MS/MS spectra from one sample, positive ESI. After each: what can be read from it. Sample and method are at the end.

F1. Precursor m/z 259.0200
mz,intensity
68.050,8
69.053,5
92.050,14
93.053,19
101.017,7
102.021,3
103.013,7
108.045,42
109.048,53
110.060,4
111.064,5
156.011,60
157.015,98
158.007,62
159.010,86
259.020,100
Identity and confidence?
Formula: undetermined. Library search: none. RT 2.9 min.

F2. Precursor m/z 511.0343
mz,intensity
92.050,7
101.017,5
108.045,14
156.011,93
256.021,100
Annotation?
Possibly a dimer of the ion at 256.021. By mass alone: 108.045 C6H6NO+, 92.050 C6H6N+. Formula: undetermined. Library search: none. RT 2.9 min.

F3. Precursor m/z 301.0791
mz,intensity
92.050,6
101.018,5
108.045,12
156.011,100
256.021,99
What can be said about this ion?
Neutral losses: C2H7N to 256.021. By mass alone: 108.045 C6H6NO+, 92.050 C6H6N+. Ranked ion formulas (unconfirmed): C11H17N4O2S2+, score 0.31. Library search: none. RT 2.9 min.

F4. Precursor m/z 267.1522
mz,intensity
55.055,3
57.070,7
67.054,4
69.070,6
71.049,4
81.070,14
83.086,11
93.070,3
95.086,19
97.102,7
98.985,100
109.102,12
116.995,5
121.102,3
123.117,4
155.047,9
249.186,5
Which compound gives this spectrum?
By mass alone: 109.102 C8H13+, 97.102 C7H13+, 95.086 C7H11+, 83.086 C6H11+, 81.070 C6H9+, 69.070 C5H9+, 57.070 C4H9+. Formula: undetermined. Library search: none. RT 2.9 min.

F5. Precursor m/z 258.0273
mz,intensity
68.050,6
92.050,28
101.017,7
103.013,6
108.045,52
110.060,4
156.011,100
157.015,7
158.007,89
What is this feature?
By mass alone: 108.045 C6H6NO+, 92.050 C6H6N+, 68.050 C4H6N+. Formula: undetermined. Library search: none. RT 3.0 min.

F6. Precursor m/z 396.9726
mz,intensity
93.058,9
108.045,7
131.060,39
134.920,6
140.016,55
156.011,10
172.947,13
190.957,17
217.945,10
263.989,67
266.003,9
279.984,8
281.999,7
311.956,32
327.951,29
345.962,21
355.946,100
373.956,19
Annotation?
Reads as inorganic or metal-containing ion. RT 3.0 min.

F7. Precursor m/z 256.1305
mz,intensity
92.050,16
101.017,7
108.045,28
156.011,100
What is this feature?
Best ion formula, uncertain: C14H19NNaO2+. Another ion of the same compound would help confirm this. Much of the strong signal is not assigned to this ion. RT 3.0 min.

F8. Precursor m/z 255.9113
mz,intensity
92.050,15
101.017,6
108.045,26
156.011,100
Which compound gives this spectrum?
Formula: undetermined. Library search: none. RT 3.0 min.

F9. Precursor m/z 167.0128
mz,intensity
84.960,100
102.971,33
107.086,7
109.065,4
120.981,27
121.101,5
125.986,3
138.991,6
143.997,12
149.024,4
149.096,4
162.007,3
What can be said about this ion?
Reads as inorganic or metal-containing ion. RT 3.0 min.

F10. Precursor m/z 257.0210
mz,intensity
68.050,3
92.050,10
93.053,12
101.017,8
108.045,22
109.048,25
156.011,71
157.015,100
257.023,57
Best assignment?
By mass alone: 108.045 C6H6NO+, 92.050 C6H6N+. Formula: undetermined. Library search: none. RT 3.1 min.

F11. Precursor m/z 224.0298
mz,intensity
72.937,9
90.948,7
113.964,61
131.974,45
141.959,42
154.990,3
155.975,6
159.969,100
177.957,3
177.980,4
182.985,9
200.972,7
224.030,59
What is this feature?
Reads as inorganic or metal-containing ion. RT 3.1 min.

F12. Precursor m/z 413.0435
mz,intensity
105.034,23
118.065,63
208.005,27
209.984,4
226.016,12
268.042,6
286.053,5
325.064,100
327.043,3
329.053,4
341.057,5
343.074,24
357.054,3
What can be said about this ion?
Likely iron adduct ion: FeC18H17N2O6+. RT 3.2 min.

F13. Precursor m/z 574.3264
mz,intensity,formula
57.070,19,C4H9+
67.054,3,
69.070,5,C5H9+
71.086,19,C5H11+
81.070,10,C6H9+
83.086,11,C6H11+
85.101,13,C6H13+
95.086,17,C7H11+
97.102,6,C7H13+
109.101,12,C8H13+
123.117,5,C9H15+
125.133,3,
239.237,29,C16H31O+
257.248,7,C16H33O2+
313.274,100,C19H37O3+
331.284,18,C19H39O4+
Which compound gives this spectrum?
A weak lead: SQMG 16:0, C25H48O11S, [M+NH4]+. RT 3.2 min.

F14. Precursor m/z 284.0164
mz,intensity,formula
65.039,5,C5H5+
93.034,7,C6H5O+
100.009,33,
101.017,32,C3H5N2S+
108.045,3,
120.044,13,C7H6NO+ from *c1ccc(NC=O)cc1
136.039,16,C7H6NO2+
138.055,5,C7H8NO2+
148.051,20,C7H6N3O+
162.963,3,
168.011,6,C7H6NO2S+
184.006,76,C7H6NO3S+ from *S(=O)(=O)c1ccc(NC=O)cc1
284.016,100,precursor
Annotation?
[M+H]+ of C10H9N3O3S2, probably N-[4-(1,3-thiazol-2-ylsulfamoyl)phenyl]formamide, O=CNc1ccc(S(=O)(=O)Nc2nccs2)cc1. Class: Benzene and substituted derivatives. RT 3.3 min.
Structure candidates for C10H9N3O3S2 [M+H]+, most likely first: N-[4-(1,3-thiazol-2-ylsulfamoyl)phenyl]formamide, O=CNc1ccc(S(=O)(=O)Nc2nccs2)cc1 74% | something else 26%

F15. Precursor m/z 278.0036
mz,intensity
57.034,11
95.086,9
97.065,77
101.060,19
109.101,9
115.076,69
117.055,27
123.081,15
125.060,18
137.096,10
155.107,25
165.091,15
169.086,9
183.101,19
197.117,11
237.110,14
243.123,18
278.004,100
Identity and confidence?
Composition C9H9N3NaO2S2+; not identified further. Another ion of the same compound would help confirm this. RT 3.5 min.

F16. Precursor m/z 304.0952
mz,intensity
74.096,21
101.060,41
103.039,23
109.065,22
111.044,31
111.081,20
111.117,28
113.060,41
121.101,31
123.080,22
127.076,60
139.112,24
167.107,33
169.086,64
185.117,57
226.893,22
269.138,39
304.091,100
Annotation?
By mass alone: 169.086 C9H13O3+, 139.112 C9H15O+, 127.076 C7H11O2+, 121.101 C9H13+, 113.060 C6H9O2+, 111.117 C8H15+, 111.081 C7H11O+, 111.044 C6H7O2+, 109.065 C7H9O+, 103.039 C4H7O3+, 101.060 C5H9O2+, 74.096 C4H12N+. Ranked ion formulas (unconfirmed): C12H19NO6P+, score 0.47. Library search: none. RT 3.6 min.

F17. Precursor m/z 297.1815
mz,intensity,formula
81.070,4,
95.049,12,C6H7O+
95.086,4,
109.102,3,
113.060,4,
130.086,4,
137.060,100,C8H9O2+
142.086,15,C7H12NO2+
221.190,3,
256.263,4,
266.139,13,C14H20NO4+
279.232,11,
Best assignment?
C15H25N2O4+; most likely C15H24N2O4 as [M+H]+. No structure assigned. RT 3.7 min.

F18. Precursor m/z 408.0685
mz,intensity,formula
68.050,6,C4H6N+
92.050,14,C6H6N+
101.017,19,C3H5N2S+
108.045,48,C6H6NO+
110.060,3,
125.060,4,
153.055,4,
156.011,100,C6H6NO2S+
235.054,64,C11H11N2O2S+
252.056,11,C11H12N2O3S+•
253.064,47,C11H13N2O3S+
256.021,15,C9H10N3O2S2+
408.068,95,precursor
Annotation?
Best ion formula, uncertain: C17H18N3O5S2+. Class: Benzene and substituted derivatives. RT 3.8 min.

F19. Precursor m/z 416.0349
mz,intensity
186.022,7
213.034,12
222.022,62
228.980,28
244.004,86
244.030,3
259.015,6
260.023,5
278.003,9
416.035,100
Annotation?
Formula: undetermined. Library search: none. RT 4.2 min.

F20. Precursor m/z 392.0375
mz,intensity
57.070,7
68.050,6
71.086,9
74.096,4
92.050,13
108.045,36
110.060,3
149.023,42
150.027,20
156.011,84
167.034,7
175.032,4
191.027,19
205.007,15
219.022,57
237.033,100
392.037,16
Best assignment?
Ranked ion formulas (unconfirmed): C16H14N3O5S2+, score 0.74. The first would be C16H13N3O5S2 as [M+H]+. Under C16H14N3O5S2+: main product ions: 237.033 C10H9N2O3S+, 219.022 C10H7N2O2S+, 205.007 C9H5N2O2S+, 191.027 C9H7N2OS+, 167.034 C8H7O4+, 156.011 C6H6NO2S+, 149.023 C8H5O3+, 108.045 C6H6NO+, 92.050 C6H6N+, 68.050 C4H6N+. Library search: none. RT 4.2 min.

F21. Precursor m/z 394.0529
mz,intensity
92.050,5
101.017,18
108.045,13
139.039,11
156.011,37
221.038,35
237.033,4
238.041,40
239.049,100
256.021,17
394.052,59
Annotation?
Ranked ion formulas (unconfirmed): C16H16N3O5S2+, score 0.90. The first would be C16H15N3O5S2 as [M+H]+. Under C16H16N3O5S2+: peaks explained: 256.021 C9H10N3O2S2+, 239.049 C10H11N2O3S+, 221.038 C10H9N2O2S+, 156.011 C6H6NO2S+, 139.039 C7H7O3+, 108.045 C6H6NO+, 101.017 C3H5N2S+, 92.050 C6H6N+. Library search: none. RT 4.2 min.

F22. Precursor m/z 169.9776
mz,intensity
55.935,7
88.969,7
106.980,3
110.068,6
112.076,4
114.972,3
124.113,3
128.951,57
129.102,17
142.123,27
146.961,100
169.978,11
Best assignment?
Reads as inorganic or metal-containing ion. RT 4.4 min.

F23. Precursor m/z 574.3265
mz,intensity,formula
57.070,22,C4H9+
69.070,4,C5H9+
71.086,18,C5H11+
81.070,11,C6H9+
83.086,12,C6H11+
85.101,13,C6H13+
95.086,18,C7H11+
97.102,5,C7H13+
109.102,13,C8H13+
123.117,9,C9H15+
137.133,4,
191.001,4,
239.237,30,C16H31O+
257.248,4,C16H33O2+
313.274,100,C19H37O3+
331.285,18,C19H39O4+
Best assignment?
A weak lead: SQMG 16:0, C25H48O11S, [M+NH4]+. RT 4.9 min.

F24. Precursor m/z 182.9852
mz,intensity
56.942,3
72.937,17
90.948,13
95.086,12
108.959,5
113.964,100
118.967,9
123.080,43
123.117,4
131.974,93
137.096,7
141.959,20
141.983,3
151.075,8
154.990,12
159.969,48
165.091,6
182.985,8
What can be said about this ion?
Reads as inorganic or metal-containing ion. RT 5.2 min.

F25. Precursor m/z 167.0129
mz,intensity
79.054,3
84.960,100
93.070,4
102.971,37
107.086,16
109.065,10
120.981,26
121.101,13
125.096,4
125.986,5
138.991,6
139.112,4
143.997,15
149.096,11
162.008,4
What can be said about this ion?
Likely calcium adduct ion: CaC5H7N2O2+. RT 5.2 min.

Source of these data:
Instrument: Q Exactive
Sample: method: positive mode, Q Exactive, MS2 DDA; run type: pooled QC
Dataset: DOM LCMS Interlab Ring Trial - Lab 2
Keywords: Interlab DOM LCMS ring trial
